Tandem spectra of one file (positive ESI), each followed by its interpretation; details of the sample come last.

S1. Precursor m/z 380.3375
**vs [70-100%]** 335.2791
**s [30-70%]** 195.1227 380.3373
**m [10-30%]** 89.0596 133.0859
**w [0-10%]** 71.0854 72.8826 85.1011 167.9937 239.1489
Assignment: [M+NH4]+ of C20H42O5; probably 3,6,9,12-Tetraoxatetracosan-1-ol, CCCCCCCCCCCCOCCOCCOCCOCCO or a near isomer. Class: Organooxygen compounds. Estimated probability 0.76. Elutes at 14.9 min.
Chance of each structure for C20H42O5 [M+NH4]+: 76% 3,6,9,12-Tetraoxatetracosan-1-ol, CCCCCCCCCCCCOCCOCCOCCOCCO; 24% other
Peak formulas, by exact mass: m/z 71.0854 C5H11+; m/z 85.1011 C6H13+; m/z 195.1227 C8H19O5+; m/z 335.2791 C18H39O5+; m/z 380.3373 C20H46NO5+ (precursor)

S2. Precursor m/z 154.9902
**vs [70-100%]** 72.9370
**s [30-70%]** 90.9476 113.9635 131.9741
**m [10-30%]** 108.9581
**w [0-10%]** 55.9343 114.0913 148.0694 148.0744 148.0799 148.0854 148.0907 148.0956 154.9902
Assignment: Likely inorganic or metal-containing ion. Estimated probability 0.80. Elutes at 14.7 min.

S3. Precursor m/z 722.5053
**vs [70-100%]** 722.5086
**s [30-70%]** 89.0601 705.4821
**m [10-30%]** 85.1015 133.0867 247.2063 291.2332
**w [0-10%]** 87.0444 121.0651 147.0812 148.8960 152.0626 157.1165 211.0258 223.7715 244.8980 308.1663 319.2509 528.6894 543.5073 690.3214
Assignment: Tentative composition C37H72NO12+. Elutes at 15.2 min.

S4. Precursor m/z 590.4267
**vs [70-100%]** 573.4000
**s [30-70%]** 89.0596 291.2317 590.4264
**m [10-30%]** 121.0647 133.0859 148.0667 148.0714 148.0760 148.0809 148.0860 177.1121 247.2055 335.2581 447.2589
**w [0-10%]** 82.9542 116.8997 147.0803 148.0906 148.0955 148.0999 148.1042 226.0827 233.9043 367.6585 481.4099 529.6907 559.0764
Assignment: Tentatively CCCCCCCCCc1ccc(OCCOCCOCCOCCOCCOCCOCCOCCO)cc1 (C31H56O9, [M+NH4]+). Class: Phenol ethers. Estimated probability 0.51. Elutes at 15.2 min.
Chance of each structure for C31H56O9 [M+NH4]+: 51% CCCCCCCCCc1ccc(OCCOCCOCCOCCOCCOCCOCCOCCO)cc1; 3% CCCCC(CCCC)c1ccc(OCCOCCOCCOCCOCCOCCOCCOCCO)cc1; 46% other
Peak formulas, by exact mass: m/z 121.0647 C8H9O+; m/z 147.0803 C10H11O+; m/z 247.2055 C17H27O+; m/z 291.2317 C19H31O2+; m/z 447.2589 C22H39O9+; m/z 573.4000 C31H57O9+; m/z 590.4264 C31H60NO9+ (precursor)

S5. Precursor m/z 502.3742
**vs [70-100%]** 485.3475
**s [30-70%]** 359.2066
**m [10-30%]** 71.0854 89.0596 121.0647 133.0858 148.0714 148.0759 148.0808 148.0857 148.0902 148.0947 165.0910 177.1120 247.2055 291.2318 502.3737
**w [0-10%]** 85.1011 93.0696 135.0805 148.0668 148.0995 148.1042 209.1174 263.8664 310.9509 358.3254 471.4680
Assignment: Tentative composition C27H52NO7+. Estimated probability 0.83. Elutes at 15.2 min.
Chance of each structure for C27H48O7 [M+NH4]+: 31% CCCCCCCCCc1ccc(OCCOCCOCCOCCOCCOCCO)cc1; 16% CCCCCCCCCc1ccccc1OCCOCCOCCOCCOCCOCCO; 4% CCCCCCC(C)(C)c1ccc(OCCOCCOCCOCCOCCOCCO)cc1; 49% other
Peak formulas, by exact mass: m/z 71.0854 C5H11+; m/z 85.1011 C6H13+; m/z 93.0696 C7H9+; m/z 121.0647 C8H9O+; m/z 135.0805 C9H11O+; m/z 165.0910 C10H13O2+; m/z 209.1174 C12H17O3+; m/z 247.2055 C17H27O+; m/z 359.2066 C18H31O7+; m/z 485.3475 C27H49O7+; m/z 502.3737 C27H52NO7+ (precursor)

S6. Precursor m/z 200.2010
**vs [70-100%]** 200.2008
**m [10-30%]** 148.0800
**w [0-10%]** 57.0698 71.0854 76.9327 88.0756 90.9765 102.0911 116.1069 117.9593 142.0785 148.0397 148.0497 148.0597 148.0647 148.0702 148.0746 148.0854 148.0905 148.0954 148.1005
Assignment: Ion C12H26NO+, likely [M+H]+ of C12H25NO; structure open. Elutes at 14.7 min.

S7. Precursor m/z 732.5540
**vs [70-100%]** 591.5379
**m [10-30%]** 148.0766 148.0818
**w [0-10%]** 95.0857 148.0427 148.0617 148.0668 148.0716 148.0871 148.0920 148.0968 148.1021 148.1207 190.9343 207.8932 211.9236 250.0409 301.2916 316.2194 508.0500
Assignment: Tentative composition C40H79NO8P+. This scan alone may not settle the call. Elutes at 15.1 min.

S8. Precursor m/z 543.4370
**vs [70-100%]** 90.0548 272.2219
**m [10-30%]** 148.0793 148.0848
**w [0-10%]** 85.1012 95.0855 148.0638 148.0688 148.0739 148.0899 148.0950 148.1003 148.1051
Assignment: Tentative composition C30H59N2O6+. This scan alone may not settle the call. Estimated probability 0.72. Elutes at 14.8 min.
Peak formulas, by exact mass: m/z 90.0548 C3H8NO2+; m/z 272.2219 C15H30NO3+

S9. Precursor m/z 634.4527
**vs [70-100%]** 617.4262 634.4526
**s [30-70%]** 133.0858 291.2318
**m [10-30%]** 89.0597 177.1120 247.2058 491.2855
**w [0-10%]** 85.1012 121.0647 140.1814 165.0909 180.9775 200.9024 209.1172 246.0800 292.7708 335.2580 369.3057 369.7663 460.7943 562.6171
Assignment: Tentatively Nonoxynol-9, CCCCCCCCCc1ccc(OCCOCCOCCOCCOCCOCCOCCOCCOCCO)cc1 (C33H60O10, [M+NH4]+). Class: Phenol ethers. Estimated probability 0.63. Elutes at 15.2 min.
Chance of each structure for C33H60O10 [M+NH4]+: 63% Nonoxynol-9, CCCCCCCCCc1ccc(OCCOCCOCCOCCOCCOCCOCCOCCOCCO)cc1; 7% CCC(C)CCC(CC)c1ccc(OCCOCCOCCOCCOCCOCCOCCOCCOCCO)cc1; 6% CCC(C)CC(C)(CC)c1ccc(OCCOCCOCCOCCOCCOCCOCCOCCOCCO)cc1; 4% CCCCCCC(C)(C)c1ccc(OCCOCCOCCOCCOCCOCCOCCOCCOCCO)cc1; 20% other
Peak formulas, by exact mass: m/z 85.1012 C6H13+; m/z 89.0597 C4H9O2+; m/z 121.0647 C8H9O+; m/z 133.0858 C6H13O3+; m/z 165.0909 C10H13O2+; m/z 177.1120 C8H17O4+; m/z 209.1172 C12H17O3+; m/z 247.2058 C17H27O+; m/z 291.2318 C19H31O2+; m/z 335.2580 C21H35O3+; m/z 491.2855 C24H43O10+; m/z 617.4262 C33H61O10+; m/z 634.4526 C33H64NO10+ (precursor)

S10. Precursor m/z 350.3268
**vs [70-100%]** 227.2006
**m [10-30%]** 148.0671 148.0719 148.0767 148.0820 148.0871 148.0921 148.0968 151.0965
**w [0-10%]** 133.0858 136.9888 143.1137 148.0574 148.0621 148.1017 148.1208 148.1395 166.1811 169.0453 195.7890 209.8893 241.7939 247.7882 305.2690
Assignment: Tentative composition C19H44NO4+. This scan alone may not settle the call. Some main peaks are unassigned, so the spectrum may be mixed. Elutes at 15.1 min.

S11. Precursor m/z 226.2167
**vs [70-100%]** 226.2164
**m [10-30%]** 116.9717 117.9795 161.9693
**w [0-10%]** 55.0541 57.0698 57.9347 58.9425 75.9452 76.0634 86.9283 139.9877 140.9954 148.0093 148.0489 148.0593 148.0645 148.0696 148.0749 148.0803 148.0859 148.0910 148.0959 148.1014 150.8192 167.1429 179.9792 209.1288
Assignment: Tentative composition C14H28NO+. This ion alone may not settle the call. Elutes at 14.6 min.

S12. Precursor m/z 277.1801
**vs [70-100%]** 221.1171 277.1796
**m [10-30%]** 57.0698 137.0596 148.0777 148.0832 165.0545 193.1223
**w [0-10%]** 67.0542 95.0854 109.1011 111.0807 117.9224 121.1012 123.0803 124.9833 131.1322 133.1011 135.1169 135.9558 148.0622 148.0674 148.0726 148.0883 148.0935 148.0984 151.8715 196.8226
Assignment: Ion C17H25O3+, likely [M+H]+ of C17H24O3; structure open. Estimated probability 0.86. Elutes at 14.6 min.
Peak formulas, by exact mass: m/z 57.0698 C4H9+; m/z 95.0854 C7H11+; m/z 109.1011 C8H13+; m/z 111.0807 C7H11O+; m/z 121.1012 C9H13+; m/z 123.0803 C8H11O+; m/z 133.1011 C10H13+; m/z 135.1169 C10H15+; m/z 137.0596 C8H9O2+; m/z 165.0545 C9H9O3+; m/z 193.1223 C12H17O2+; m/z 221.1171 C13H17O3+; m/z 277.1796 C17H25O3+ (precursor)

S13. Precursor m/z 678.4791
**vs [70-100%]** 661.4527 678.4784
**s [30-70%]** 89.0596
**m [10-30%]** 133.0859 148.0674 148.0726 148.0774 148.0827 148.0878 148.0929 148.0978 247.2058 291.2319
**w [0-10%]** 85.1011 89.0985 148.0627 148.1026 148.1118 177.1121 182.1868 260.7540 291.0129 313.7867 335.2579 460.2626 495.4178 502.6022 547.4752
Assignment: Ion C35H68NO11+, likely [M+NH4]+ of C35H64O11; structure open. Class: Phenol ethers. Estimated probability 0.89. Elutes at 15.2 min.
Chance of each structure for C35H64O11 [M+NH4]+: 44% CCCCCCCCCc1ccc(OCCOCCOCCOCCOCCOCCOCCOCCOCCOCCO)cc1; 14% CCCCCCCCCc1ccccc1OCCOCCOCCOCCOCCOCCOCCOCCOCCOCCO; 4% CCCCCCC(C)(C)c1ccc(OCCOCCOCCOCCOCCOCCOCCOCCOCCOCCO)cc1; 3% CCC(C)CCC(CC)c1ccc(OCCOCCOCCOCCOCCOCCOCCOCCOCCOCCO)cc1; 35% other
Peak formulas, by exact mass: m/z 85.1011 C6H13+; m/z 89.0596 C4H9O2+; m/z 133.0859 C6H13O3+; m/z 177.1121 C8H17O4+; m/z 247.2058 C17H27O+; m/z 291.2319 C19H31O2+; m/z 335.2579 C21H35O3+; m/z 495.4178 C34H55O2+; m/z 661.4527 C35H65O11+; m/z 678.4784 C35H68NO11+ (precursor)

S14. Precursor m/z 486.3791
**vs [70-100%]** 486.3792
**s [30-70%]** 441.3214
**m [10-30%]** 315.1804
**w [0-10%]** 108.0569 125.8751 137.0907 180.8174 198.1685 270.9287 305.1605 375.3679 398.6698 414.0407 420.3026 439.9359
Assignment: The ion is C27H52NO6+. This scan alone may not settle the call. Elutes at 15.2 min.

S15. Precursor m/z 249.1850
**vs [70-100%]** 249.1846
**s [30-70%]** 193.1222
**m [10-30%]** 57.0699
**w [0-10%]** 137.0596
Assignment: [M+H]+ of C16H24O2, probably 3',5'-Bis(tert-butyl)-4'-hydroxyacetophenone, CC(=O)c1cc(C(C)(C)C)c(O)c(C(C)(C)C)c1. Estimated probability 0.76. Elutes at 14.8 min.
Chance of each structure for C16H24O2 [M+H]+: 76% 3',5'-Bis(tert-butyl)-4'-hydroxyacetophenone, CC(=O)c1cc(C(C)(C)C)c(O)c(C(C)(C)C)c1; 3% 1-(3,5-ditert-butyl-2-hydroxyphenyl)ethanone, CC(=O)c1cc(C(C)(C)C)cc(C(C)(C)C)c1O; 3% 7-tert-butyl-2,2,8-trimethyl-3,4-dihydrochromen-6-ol, Cc1c2c(cc(O)c1C(C)(C)C)CCC(C)(C)O2; 18% other
Peak formulas, by exact mass: m/z 57.0699 C4H9+; m/z 137.0596 C8H9O2+; m/z 193.1222 C12H17O2+; m/z 249.1846 C16H25O2+ (precursor)

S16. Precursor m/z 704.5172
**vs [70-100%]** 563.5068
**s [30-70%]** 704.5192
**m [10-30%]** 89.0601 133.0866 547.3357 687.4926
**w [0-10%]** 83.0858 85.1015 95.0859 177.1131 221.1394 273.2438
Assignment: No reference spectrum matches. Formula: undetermined. Low-mass fragments fit 89.0601 C4H9O2+, 85.1015 C6H13+. Possible markers: 89.0601 (polyethylene glycol unit). Elutes at 14.9 min.

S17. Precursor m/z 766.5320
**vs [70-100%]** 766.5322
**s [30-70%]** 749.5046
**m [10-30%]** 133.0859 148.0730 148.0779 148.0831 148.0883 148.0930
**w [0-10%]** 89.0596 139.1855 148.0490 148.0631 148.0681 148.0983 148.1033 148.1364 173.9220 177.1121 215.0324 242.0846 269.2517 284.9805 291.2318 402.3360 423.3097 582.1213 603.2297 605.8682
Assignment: Tentative composition C39H76NO13+. The call may need more than this one scan. Elutes at 15.1 min.

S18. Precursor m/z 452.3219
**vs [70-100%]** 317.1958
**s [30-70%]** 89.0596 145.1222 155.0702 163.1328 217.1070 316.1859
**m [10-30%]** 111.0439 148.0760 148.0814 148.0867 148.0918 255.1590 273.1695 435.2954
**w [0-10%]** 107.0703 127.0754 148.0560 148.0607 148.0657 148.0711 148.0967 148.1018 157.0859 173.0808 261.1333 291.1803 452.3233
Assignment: The ion is C22H46NO8+. Estimated probability 0.98. Elutes at 14.8 min.
Peak formulas, by exact mass: m/z 89.0596 C4H9O2+; m/z 107.0703 C4H11O3+; m/z 111.0439 C6H7O2+; m/z 127.0754 C7H11O2+; m/z 145.1222 C8H17O2+; m/z 155.0702 C8H11O3+; m/z 157.0859 C8H13O3+; m/z 163.1328 C8H19O3+; m/z 173.0808 C8H13O4+; m/z 217.1070 C10H17O5+; m/z 291.1803 C14H27O6+; m/z 435.2954 C22H43O8+; m/z 452.3233 C22H46NO8+ (precursor)

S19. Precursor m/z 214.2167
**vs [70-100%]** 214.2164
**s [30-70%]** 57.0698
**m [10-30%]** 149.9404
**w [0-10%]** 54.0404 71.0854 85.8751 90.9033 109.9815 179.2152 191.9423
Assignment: Tentative composition C13H28NO+. Elutes at 15.1 min.

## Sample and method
Organism or sample type: Escherichia coli
Mass spectrometer: Orbitrap Fusion Lumos
Preparation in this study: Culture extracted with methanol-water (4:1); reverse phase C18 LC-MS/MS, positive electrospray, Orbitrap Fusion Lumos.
Study design: Escherichia coli BL21(DE3) expressing a Bifidobacterium bile salt hydrolase is grown overnight with bile acids. Two sets were tested: unconjugated cholic and deoxycholic acid (CD) and conjugated taurocholic and glycocholic acid (TG). Untreated cultures and medium-only controls are included.
Sample metadata: bile acid set: conjugated (TG); strain: BL21(DE3); method: C18 reverse phase, positive ESI, Orbitrap Fusion Lumos; genotype: expressing Bifidobacterium bile salt hydrolase; treatment: untreated; extract: methanol-water (4:1); material: bacterial culture
Data set: Bile salt hydrolase (BSH) recombinant Escherichia coli treated with Cholic acid / Deoxycholic acid, and Taurocholic acid / Glyocholic acid
